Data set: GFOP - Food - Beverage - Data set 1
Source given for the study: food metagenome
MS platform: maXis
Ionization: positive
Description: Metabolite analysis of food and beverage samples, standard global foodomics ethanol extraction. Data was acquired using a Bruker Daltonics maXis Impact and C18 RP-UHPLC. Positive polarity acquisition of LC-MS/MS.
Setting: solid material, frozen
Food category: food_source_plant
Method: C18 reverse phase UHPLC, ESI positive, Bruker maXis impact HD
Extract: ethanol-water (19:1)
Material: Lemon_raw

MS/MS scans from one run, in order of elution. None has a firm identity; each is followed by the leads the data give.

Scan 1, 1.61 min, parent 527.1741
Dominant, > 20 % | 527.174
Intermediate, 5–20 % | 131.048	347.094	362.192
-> Likely formula C22H32O13 ([M+Na]+, ion C22H32NaO13+). This scan alone may not settle the call.
Assigned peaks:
  347.094 C12H20NaO10+ loss of C10H12O3
  527.174 C22H32NaO13+ (precursor)

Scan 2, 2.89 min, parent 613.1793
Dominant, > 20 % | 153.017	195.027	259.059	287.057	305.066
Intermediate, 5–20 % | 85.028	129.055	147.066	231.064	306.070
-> Likely formula C27H32O16 ([M+H]+, ion C27H33O16+). This scan alone may not settle the call.
Structure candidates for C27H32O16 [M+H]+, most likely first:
  O=C(CC(=O)c1c(O)c(C2OC(CO)C(O)C(O)C2O)c(O)c(C2OC(CO)C(O)C(O)C2O)c1O)c1ccc(O)cc1 0.39
  O=C1CC(O)(c2ccc(O)cc2)Oc2c1c(O)c(C1OC(CO)C(O)C(O)C1O)c(O)c2C1OC(CO)C(O)C(O)C1O 0.09
  something else 0.52
Assigned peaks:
  85.028 C4H5O2+
  129.055 C6H9O3+
  153.017 C7H5O4+
  259.059 C14H11O5+
  305.066 C15H13O7+

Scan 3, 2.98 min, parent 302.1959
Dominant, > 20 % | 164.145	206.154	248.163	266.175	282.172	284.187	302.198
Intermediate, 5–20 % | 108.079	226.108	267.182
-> Ion formula probably C15H28NO5+.

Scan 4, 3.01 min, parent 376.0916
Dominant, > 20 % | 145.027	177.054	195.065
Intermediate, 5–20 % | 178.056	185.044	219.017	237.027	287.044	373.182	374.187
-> Formula: undetermined. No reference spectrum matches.

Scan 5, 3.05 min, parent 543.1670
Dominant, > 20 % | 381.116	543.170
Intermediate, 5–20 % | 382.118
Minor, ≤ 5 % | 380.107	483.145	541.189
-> Ion formula probably C22H32NaO14+. This scan alone may not settle the call.
Assigned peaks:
  381.116 C16H22NaO9+ loss of C6H10O5
  543.170 C22H32NaO14+ (precursor)

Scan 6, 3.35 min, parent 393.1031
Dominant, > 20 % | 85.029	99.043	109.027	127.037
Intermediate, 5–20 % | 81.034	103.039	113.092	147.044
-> Low-mass fragments fit 103.039 C4H7O3+, 85.029 C4H5O2+, 81.034 C5H5O+. Formula: undetermined. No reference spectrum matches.

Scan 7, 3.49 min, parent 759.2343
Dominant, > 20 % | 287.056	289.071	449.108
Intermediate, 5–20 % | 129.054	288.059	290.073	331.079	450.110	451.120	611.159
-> Likely formula C33H42O20 ([M+H]+, ion C33H43O20+).
Assigned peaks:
  129.054 C6H9O3+
  287.056 C15H11O6+
  289.071 C15H13O6+
  449.108 C21H21O11+
  611.159 C27H31O16+ loss of C6H12O4

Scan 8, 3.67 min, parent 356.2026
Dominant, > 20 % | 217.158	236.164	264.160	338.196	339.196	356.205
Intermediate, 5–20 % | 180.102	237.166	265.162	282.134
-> Formula: undetermined. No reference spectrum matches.

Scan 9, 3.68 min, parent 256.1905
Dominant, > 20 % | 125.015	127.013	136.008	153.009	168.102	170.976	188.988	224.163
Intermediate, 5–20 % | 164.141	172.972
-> Ion formula C14H26NO3+; adduct and structure open. This scan alone may not settle the call. Much of the strong signal is not assigned to this ion.

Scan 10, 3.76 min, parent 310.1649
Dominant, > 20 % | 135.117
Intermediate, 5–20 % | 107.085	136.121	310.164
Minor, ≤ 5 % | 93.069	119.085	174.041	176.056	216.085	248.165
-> Ion formula probably C16H24NO5+.
Assigned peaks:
  93.069 C7H9+
  107.085 C8H11+
  135.117 C10H15+ loss of C6H9NO5
  310.164 C16H24NO5+ (precursor)

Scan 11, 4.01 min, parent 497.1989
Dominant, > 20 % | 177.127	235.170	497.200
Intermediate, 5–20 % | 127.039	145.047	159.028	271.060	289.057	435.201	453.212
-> Likely formula C22H34O11 ([M+Na]+, ion C22H34NaO11+). This scan alone may not settle the call.
Assigned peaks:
  127.039 C6H7O3+
  145.047 C4H10NaO4+
  159.028 C6H7O5+
  177.127 C12H17O+
  235.170 C15H23O2+
  271.060 C15H11O5+
  497.200 C22H34NaO11+ (precursor)

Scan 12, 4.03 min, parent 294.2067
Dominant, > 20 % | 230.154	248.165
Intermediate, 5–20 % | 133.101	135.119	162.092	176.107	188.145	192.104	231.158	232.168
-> Likely formula C17H27NO3 ([M+H]+, ion C17H28NO3+).
Assigned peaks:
  133.101 C10H13+ loss of C7H15NO3
  162.092 C10H12NO+ loss of C7H16O2
  176.107 C11H14NO+ loss of C6H14O2
  230.154 C15H20NO+ loss of C2H8O2
  248.165 C15H22NO2+ loss of C2H6O

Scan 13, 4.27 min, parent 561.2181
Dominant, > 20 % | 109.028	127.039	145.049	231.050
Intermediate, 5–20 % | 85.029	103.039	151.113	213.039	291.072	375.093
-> Likely formula C25H36O14 ([M+H]+, ion C25H37O14+).
Assigned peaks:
  85.029 C4H5O2+
  103.039 C4H7O3+
  109.028 C6H5O2+
  127.039 C6H7O3+
  145.049 C6H9O4+
  151.113 C10H15O+
  213.039 C9H9O6+
  231.050 C9H11O7+
  291.072 C11H15O9+
  375.093 C15H19O11+ loss of C10H18O3

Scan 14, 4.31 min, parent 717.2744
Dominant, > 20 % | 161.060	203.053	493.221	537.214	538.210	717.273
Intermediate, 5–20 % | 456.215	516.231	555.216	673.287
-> Ion formula probably C34H46NaO15+.
Assigned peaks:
  161.060 C10H9O2+
  203.053 C6H12NaO6+
  456.215 C26H32O7+•
  516.231 C26H37NaO9+•
  537.214 C21H38NaO14+ loss of C13H8O
  717.273 C34H46NaO15+ (precursor)

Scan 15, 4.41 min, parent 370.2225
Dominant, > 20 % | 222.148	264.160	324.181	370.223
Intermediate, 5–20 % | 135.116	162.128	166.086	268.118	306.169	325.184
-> Ion formula probably C19H32NO6+.
Assigned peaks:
  135.116 C10H15+
  162.128 C11H16N+
  166.086 C9H12NO2+
  222.148 C13H20NO2+ loss of C6H12O4
  264.160 C15H22NO3+ loss of C4H10O3
  268.118 C13H18NO5+ loss of C6H14O
  306.169 C17H24NO4+ loss of C2H8O2
  324.181 C17H26NO5+ loss of C2H6O
  370.223 C19H32NO6+ (precursor)

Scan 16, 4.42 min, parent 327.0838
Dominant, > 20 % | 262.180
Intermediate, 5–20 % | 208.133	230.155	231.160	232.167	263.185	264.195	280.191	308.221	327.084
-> Ion formula C16H16NaO6+; adduct and structure open. This ion alone may not settle the call. Much of the strong signal is not assigned to this ion.

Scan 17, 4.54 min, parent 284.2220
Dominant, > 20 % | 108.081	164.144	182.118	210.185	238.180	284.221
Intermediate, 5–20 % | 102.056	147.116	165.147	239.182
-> Likely formula C16H29NO3 ([M+H]+, ion C16H30NO3+). Likely class: Carboxylic acids and derivatives.
Assigned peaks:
  102.056 C4H8NO2+ loss of C12H22O
  108.081 C7H10N+ loss of C9H20O3
  147.116 C11H15+ loss of C5H15NO3
  164.144 C11H18N+ loss of C5H12O3
  182.118 C10H16NO2+ loss of C6H14O
  210.185 C13H24NO+ loss of C3H6O2
  238.180 C14H24NO2+ loss of C2H6O
  284.221 C16H30NO3+ (precursor)

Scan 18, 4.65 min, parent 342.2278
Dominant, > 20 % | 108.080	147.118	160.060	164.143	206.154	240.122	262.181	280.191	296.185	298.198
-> Likely formula C18H31NO5 ([M+H]+, ion C18H32NO5+).
Assigned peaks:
  108.080 C7H10N+
  147.118 C11H15+ loss of C7H17NO5
  160.060 C6H10NO4+ loss of C12H22O
  164.143 C11H18N+ loss of C7H14O5
  206.154 C13H20NO+ loss of C5H12O4
  240.122 C12H18NO4+ loss of C6H14O
  262.181 C16H24NO2+ loss of C2H8O3
  280.191 C16H26NO3+ loss of C2H6O2
  296.185 C16H26NO4+ loss of C2H6O

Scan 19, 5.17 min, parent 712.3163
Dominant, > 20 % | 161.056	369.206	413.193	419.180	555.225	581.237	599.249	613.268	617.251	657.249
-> Ion formula probably C34H50NO15+.

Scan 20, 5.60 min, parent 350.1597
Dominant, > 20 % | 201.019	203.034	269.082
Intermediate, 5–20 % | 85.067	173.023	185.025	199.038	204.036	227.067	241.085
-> [M+NH4]+ of C18H20O6; best candidate, uncertain: CCOC(C)(C)C(O)COc1c2occc2cc2ccc(=O)oc12. Likely class: Coumarins and derivatives.
Structure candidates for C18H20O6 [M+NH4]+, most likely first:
  CCOC(C)(C)C(O)COc1c2occc2cc2ccc(=O)oc12 0.57
  something else 0.43
Assigned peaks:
  203.034 C11H7O4+ loss of C7H17NO2
  241.085 C15H13O3+ loss of C3H11NO3

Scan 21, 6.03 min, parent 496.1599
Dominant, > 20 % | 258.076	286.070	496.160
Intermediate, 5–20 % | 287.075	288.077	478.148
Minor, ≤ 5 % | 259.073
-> Likely formula C26H25NO9 ([M+H]+, ion C26H26NO9+).
Structure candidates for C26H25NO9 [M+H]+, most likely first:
  COc1cc(O)c2c(=O)c3ccc4c(c3n(C)c2c1)OC(CO)C(c1cc(OC)c(O)c(OC)c1)O4 (in silico) 0.14
  something else 0.86
Assigned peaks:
  258.076 C14H12NO4+
  286.070 C15H12NO5+
  478.148 C26H24NO8+ loss of H2O
  496.160 C26H26NO9+ (precursor)

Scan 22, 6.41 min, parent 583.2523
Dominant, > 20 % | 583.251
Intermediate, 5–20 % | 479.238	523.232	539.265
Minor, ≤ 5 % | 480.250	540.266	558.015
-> Likely formula C30H40O10 ([M+Na]+, ion C30H40NaO10+).

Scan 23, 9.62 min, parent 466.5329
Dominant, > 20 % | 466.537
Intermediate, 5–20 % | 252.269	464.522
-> Reads as inorganic or metal-containing ion.

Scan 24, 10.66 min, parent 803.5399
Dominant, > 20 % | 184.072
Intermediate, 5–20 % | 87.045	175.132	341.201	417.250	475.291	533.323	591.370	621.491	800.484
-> Ion formula probably C44H78NNaO8P+. Likely class: Glycerophospholipids. What was isolated is the M+1 isotope of that ion.

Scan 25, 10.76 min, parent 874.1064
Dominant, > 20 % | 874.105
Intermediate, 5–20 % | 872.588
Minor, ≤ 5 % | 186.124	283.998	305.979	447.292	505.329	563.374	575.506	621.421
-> Formula: undetermined. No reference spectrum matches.

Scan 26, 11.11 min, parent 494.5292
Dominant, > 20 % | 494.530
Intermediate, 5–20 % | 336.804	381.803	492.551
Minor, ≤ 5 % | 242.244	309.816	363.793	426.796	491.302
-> Reads as inorganic or metal-containing ion.
